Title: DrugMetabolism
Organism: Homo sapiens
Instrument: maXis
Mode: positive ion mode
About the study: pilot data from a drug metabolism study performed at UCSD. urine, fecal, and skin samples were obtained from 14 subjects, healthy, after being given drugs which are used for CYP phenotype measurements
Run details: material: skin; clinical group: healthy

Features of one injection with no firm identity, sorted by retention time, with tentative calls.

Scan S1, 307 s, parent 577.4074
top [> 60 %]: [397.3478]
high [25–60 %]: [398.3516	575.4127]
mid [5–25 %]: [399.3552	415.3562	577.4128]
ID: Best ion formula, uncertain: C34H57O7+. This scan alone may not settle the call.
Peak formulas, by exact mass: 577.4128 precursor | 415.3562 C28H47O2+ | 397.3478 C28H45O+
Structure candidates for C34H56O7 [M+H]+, most likely first: CC1CCC2(CC3CC4C5CCC6CC(OC7OC(CO)C(O)C(O)C7O)CCC6(C)C5CCC4(C)C3C2C)OC1: 16% | CC(C)C(C)CCC(C)C1CCC2C3CC=C4CC(OC5OC(CO)C(O)C(O)C5O)CCC4(C)C3C(=O)CC12C: 10% | none of these: 74%

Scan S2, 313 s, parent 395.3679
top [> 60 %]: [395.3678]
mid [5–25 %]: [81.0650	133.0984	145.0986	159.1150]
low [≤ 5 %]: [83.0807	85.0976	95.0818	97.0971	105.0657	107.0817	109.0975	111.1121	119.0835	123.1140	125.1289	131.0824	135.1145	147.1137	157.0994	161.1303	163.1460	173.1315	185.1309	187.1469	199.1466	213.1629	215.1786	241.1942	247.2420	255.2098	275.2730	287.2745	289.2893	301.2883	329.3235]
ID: Best ion formula, uncertain: C29H47+. This scan alone may not settle the call.
Peak formulas, by exact mass: 395.3678 precursor | 301.2883 C22H37+ | 289.2893 C21H37+ | 287.2745 C21H35+ | 275.2730 C20H35+ | 255.2098 C19H27+ | 247.2420 C18H31+ | 241.1942 C18H25+ | 215.1786 C16H23+ | 213.1629 C16H21+ | 199.1466 C15H19+ | 187.1469 C14H19+ | 185.1309 C14H17+ | 173.1315 C13H17+ | 163.1460 C12H19+ | 161.1303 C12H17+ | 159.1150 C12H15+ | 157.0994 C12H13+ | 119.0835 C9H11+

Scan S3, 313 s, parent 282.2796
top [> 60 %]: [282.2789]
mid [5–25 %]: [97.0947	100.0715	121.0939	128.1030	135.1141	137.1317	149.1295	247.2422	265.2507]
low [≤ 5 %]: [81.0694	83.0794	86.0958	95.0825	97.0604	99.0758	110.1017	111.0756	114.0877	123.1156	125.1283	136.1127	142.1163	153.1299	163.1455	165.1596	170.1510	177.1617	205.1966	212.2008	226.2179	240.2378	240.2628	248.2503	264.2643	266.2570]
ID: Probably FA 18:1 amide, C18H35NO, as [M+H]+.

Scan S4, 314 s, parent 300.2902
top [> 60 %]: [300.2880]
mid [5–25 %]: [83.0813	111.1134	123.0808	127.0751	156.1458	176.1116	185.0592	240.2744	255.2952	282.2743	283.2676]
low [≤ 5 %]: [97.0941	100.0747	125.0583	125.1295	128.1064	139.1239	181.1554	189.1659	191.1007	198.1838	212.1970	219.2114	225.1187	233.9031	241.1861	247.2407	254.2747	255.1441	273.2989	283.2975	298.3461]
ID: Best ion formula, uncertain: C18H38NO2+.

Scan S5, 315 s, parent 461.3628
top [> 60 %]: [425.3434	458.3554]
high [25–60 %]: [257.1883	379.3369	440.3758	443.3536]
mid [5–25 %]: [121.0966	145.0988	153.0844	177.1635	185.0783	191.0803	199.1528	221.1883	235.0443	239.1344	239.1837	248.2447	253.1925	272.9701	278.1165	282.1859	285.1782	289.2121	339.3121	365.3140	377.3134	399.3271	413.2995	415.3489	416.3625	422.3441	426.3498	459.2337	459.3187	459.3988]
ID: Best ion formula, uncertain: C29H49O4+.

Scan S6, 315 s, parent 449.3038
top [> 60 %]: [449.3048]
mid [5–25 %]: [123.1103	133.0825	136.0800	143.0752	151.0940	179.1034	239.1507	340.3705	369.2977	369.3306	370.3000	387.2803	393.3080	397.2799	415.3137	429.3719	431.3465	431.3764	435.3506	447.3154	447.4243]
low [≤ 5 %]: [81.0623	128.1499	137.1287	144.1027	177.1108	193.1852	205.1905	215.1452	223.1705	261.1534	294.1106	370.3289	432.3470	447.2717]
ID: Precursor loses H2S to 415.3137. Fragments with one fitting formula: 144.1027 C7H14NO2+.

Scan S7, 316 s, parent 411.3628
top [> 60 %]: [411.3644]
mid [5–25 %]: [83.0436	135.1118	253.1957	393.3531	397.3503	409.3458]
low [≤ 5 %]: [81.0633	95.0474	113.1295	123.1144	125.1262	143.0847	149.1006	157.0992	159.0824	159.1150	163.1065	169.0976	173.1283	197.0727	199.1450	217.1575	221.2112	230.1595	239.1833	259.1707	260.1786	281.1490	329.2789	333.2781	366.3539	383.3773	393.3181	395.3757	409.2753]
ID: Best ion formula, uncertain: C29H47O+.

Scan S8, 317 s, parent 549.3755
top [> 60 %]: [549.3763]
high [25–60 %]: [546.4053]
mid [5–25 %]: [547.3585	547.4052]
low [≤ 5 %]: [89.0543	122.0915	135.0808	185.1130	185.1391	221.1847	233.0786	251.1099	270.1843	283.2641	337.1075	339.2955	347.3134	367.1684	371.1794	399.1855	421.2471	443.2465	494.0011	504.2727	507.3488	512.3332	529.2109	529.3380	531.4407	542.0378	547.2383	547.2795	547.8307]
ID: Best ion formula, uncertain: C32H53O7+. This scan alone may not settle the call.

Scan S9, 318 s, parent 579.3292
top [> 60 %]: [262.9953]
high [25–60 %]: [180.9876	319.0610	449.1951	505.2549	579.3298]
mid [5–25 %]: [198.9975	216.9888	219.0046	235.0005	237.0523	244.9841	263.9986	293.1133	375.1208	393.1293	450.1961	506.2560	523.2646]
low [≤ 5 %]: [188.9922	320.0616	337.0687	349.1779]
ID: Best ion formula, uncertain: C28H52O10P+. Another ion of the same compound would help confirm this.

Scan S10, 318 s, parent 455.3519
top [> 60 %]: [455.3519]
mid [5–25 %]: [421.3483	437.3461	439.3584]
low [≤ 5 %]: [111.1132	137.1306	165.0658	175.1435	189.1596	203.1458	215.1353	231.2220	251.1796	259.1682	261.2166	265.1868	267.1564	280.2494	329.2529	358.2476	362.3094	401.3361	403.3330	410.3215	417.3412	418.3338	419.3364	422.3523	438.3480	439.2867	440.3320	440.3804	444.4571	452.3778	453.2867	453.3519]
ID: Best ion formula, uncertain: C30H47O3+.

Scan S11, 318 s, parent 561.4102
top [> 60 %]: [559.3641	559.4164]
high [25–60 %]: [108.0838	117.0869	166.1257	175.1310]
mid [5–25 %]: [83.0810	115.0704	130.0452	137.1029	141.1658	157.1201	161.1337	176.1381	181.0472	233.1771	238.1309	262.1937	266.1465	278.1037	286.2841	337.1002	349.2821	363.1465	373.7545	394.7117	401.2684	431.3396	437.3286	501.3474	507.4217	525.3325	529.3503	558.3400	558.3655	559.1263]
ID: Best ion formula, uncertain: C34H57O6+. This scan alone may not settle the call. Some main peaks are unassigned, so the spectrum may be mixed.

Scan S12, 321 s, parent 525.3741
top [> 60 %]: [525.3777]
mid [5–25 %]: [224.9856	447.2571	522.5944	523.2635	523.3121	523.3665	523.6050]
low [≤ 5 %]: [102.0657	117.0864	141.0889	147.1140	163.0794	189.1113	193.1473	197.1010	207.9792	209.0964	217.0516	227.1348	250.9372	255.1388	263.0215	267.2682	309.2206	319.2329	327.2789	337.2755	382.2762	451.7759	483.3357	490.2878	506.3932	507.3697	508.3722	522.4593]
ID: Best ion formula, uncertain: C28H54NaO7+. This scan alone may not settle the call.

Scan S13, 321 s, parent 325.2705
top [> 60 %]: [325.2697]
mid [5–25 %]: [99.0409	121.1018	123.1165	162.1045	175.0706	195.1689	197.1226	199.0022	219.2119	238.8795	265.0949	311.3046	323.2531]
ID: Best ion formula, uncertain: C20H37O3+. This scan alone may not settle the call.

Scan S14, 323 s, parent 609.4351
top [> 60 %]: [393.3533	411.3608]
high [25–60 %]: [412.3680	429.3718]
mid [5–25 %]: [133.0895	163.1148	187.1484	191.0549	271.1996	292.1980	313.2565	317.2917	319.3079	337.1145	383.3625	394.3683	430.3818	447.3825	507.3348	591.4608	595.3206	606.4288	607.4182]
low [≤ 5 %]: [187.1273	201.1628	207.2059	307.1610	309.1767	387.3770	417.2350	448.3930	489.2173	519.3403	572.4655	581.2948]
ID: Best ion formula, uncertain: C35H61O8+.
Peak formulas, by exact mass: 507.3348 C29H47O7+ | 447.3825 C29H51O3+ | 429.3718 C29H49O2+ | 411.3608 C29H47O+ | 383.3625 C28H47+ | 201.1628 C15H21+ | 191.0549 C7H11O6+ | 187.1484 C14H19+

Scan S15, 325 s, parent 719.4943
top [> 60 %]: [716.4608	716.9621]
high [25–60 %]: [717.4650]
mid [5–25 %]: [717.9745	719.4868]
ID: Best ion formula, uncertain: C36H72NaO12+. Some main peaks are unassigned, so the spectrum may be mixed.

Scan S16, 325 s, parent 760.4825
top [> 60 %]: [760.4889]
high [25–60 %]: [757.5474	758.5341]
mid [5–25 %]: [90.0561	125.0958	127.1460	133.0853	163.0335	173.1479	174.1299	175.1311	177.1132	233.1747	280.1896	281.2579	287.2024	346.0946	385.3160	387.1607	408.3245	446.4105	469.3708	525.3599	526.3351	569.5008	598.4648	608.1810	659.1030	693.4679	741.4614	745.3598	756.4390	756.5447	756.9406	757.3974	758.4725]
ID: Fragments with one fitting formula: 127.1460 C9H19+, 90.0561 C3H8NO2+.
